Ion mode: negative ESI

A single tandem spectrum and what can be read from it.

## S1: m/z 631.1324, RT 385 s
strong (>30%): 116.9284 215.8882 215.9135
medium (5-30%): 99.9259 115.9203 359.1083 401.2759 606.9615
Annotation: Likely inorganic or metal-containing ion. (p = 0.65)
